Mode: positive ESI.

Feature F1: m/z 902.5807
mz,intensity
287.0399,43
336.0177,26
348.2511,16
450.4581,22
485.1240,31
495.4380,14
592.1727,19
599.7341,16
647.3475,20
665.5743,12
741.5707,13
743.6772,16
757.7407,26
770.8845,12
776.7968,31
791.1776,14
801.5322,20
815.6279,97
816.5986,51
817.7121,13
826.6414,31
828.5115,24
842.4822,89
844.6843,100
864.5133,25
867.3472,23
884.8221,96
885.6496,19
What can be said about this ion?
Best ion formula, uncertain: C47H85NO13P+. A better scan would help confirm this. Some main peaks are unassigned, so the spectrum may be mixed. RT 914 s.

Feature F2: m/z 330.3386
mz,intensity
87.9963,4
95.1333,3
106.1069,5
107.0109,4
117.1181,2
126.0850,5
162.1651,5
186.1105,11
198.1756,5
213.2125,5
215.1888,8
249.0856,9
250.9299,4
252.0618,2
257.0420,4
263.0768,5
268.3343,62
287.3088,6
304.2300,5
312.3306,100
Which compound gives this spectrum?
Best ion formula, uncertain: C20H44NO2+. RT 891 s.

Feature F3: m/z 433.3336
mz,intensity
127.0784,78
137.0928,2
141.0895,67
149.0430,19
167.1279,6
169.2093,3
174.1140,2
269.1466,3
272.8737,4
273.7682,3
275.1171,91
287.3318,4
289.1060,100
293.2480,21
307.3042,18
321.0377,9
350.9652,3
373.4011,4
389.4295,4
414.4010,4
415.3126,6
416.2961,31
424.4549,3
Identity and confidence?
Best ion formula, uncertain: C27H45O4+. A better scan would help confirm this. Some main peaks are unassigned, so the spectrum may be mixed. RT 889 s.

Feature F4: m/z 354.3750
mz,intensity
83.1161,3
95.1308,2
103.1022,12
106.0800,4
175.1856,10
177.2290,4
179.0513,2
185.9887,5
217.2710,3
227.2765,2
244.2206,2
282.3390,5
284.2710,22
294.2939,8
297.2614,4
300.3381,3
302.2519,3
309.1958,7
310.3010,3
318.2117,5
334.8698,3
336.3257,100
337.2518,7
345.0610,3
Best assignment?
Best ion formula, uncertain: C23H48NO+. A better scan would help confirm this. Some main peaks are unassigned, so the spectrum may be mixed. RT 901 s.

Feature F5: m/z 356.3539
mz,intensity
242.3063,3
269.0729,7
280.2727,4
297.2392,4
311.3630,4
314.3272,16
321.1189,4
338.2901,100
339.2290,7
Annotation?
Ion formula C22H46NO2+; adduct and structure open. Some main peaks are unassigned, so the spectrum may be mixed. RT 884 s.

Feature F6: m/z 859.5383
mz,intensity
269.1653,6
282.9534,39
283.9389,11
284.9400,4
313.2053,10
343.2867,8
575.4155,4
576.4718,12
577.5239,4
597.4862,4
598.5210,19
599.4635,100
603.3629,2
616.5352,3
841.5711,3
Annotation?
Best ion formula, uncertain: C50H76NaO10+. A better scan would help confirm this. Estimated probability 0.84. RT 911 s.
Peak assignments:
- 343.2867 = C20H39O4+
- 575.4155 = C29H60NaO9+
- 577.5239 = C37H69O4+

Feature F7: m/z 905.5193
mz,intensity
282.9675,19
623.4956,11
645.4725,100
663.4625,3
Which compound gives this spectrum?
[M+Na]+ of PI 38:6, C47H79O13P. A better scan would help confirm this. Estimated probability 0.91. RT 885 s.

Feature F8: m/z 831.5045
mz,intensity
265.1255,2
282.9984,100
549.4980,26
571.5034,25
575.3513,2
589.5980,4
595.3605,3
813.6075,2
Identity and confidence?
C41H77NaO13P+; most likely C41H77O13P as [M+Na]+. No structure assigned. A better scan would help confirm this. Estimated probability 0.85. RT 889 s.

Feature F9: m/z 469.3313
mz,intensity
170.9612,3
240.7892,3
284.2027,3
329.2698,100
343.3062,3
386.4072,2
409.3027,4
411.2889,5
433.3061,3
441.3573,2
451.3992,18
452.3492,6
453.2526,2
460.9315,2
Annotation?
Best ion formula, uncertain: C28H46NaO4+. A better scan would help confirm this. Estimated probability 0.69. RT 908 s.
Peak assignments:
- 329.2698 = C19H37O4+
- 411.2889 = C25H40NaO3+

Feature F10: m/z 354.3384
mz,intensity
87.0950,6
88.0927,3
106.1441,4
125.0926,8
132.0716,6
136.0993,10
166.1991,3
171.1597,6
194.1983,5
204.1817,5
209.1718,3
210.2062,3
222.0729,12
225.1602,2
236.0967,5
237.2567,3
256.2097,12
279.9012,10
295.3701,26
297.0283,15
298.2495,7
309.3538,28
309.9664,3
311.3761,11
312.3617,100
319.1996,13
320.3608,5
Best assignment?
Best ion formula, uncertain: C22H44NO2+. Some main peaks are unassigned, so the spectrum may be mixed. RT 885 s.

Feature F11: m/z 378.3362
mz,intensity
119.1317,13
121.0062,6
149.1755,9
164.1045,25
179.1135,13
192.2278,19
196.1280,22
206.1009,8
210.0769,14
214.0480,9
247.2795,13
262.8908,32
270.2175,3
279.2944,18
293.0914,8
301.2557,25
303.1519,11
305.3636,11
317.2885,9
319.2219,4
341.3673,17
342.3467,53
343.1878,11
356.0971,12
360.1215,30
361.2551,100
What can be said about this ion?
Ion formula C22H45NNaO2+; adduct and structure open. This ion alone may not settle the call. Some main peaks are unassigned, so the spectrum may be mixed. RT 883 s.

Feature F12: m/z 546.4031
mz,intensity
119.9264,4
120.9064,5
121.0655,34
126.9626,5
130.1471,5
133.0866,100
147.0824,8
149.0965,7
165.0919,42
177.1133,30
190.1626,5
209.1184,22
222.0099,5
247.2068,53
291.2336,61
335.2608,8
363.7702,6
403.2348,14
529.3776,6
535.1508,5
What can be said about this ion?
Tentatively CCCCCCCCCc1ccc(OCCOCCOCCOCCOCCOCCOCCO)cc1 or a related isomer (C29H52O8, [M+NH4]+). Estimated probability 0.51. RT 890 s.
Possible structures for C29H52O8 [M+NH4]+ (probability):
- CCCCCCCCCc1ccc(OCCOCCOCCOCCOCCOCCOCCO)cc1 (0.21)
- CCCCCCC(C)(C)c1ccc(OCCOCCOCCOCCOCCOCCOCCO)cc1 (0.17)
- something else (0.62)
Peak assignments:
- 121.0655 = C8H9O+
- 149.0965 = C10H13O+
- 165.0919 = C10H13O2+
- 209.1184 = C12H17O3+
- 247.2068 = C17H27O+
- 291.2336 = C19H31O2+
- 403.2348 = C20H35O8+
- 529.3776 = C29H53O8+

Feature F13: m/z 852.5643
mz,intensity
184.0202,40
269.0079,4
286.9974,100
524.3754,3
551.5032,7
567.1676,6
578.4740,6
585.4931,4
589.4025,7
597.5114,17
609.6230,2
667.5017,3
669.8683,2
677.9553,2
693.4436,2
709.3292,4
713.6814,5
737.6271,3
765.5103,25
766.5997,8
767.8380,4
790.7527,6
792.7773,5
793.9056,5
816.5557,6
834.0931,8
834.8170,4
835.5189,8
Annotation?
Probably PI 34:2, C43H79O13P, as [M+NH4]+. This ion alone may not settle the call. Estimated probability 0.70. RT 907 s.
Peak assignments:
- 286.9974 = C10H8O8P+
- 578.4740 = C35H65NO3P+
- 597.5114 = C36H69O6+

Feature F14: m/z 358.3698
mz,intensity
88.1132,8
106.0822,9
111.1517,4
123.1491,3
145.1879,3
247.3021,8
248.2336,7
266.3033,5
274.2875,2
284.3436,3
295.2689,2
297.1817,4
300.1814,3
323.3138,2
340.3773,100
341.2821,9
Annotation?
Ion formula C22H48NO2+; adduct and structure open. RT 882 s.

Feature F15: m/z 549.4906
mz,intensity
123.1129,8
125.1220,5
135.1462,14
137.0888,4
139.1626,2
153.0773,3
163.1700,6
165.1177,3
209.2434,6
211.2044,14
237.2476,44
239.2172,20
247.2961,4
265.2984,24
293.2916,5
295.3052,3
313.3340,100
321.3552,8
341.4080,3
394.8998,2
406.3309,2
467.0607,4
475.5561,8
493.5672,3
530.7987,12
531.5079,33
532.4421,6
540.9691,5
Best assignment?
Ion formula C35H65O4+; adduct and structure open. A better scan would help confirm this. Some main peaks are unassigned, so the spectrum may be mixed. RT 908 s.

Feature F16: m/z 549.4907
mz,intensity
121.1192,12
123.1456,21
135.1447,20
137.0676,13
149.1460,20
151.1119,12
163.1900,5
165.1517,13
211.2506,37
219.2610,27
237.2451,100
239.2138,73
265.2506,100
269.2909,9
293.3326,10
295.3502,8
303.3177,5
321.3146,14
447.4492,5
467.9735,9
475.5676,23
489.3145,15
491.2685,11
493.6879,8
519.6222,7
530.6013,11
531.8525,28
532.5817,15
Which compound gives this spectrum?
Ion formula C35H65O4+; adduct and structure open. A better scan would help confirm this. Some main peaks are unassigned, so the spectrum may be mixed. RT 882 s.

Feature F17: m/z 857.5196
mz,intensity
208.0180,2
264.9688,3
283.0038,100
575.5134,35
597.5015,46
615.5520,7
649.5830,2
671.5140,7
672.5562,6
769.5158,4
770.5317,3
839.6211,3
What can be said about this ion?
Best ion formula, uncertain: C43H79NaO13P+. A better scan would help confirm this. RT 900 s.

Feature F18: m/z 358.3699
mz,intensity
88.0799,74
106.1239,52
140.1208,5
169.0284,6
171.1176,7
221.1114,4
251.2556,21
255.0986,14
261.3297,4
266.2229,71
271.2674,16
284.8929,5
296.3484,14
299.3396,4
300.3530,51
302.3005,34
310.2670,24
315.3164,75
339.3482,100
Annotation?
Best ion formula, uncertain: C22H48NO2+. RT 903 s.

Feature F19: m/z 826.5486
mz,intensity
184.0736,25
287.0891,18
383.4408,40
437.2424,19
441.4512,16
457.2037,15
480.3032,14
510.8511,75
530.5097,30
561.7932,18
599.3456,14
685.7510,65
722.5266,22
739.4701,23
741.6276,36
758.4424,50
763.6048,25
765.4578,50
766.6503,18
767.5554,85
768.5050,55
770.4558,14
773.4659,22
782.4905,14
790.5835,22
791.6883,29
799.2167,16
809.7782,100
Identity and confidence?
Best ion formula, uncertain: C41H81NO13P+. This ion alone may not settle the call. Some main peaks are unassigned, so the spectrum may be mixed. RT 888 s.

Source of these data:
Sample origin: Homo sapiens
Acquired on: LTQ Orbitrap Velos
Preparation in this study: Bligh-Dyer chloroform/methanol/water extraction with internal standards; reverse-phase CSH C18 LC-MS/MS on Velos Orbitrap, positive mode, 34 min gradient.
Run details: strain: HEK293T; material: cells; time: 48 h
Data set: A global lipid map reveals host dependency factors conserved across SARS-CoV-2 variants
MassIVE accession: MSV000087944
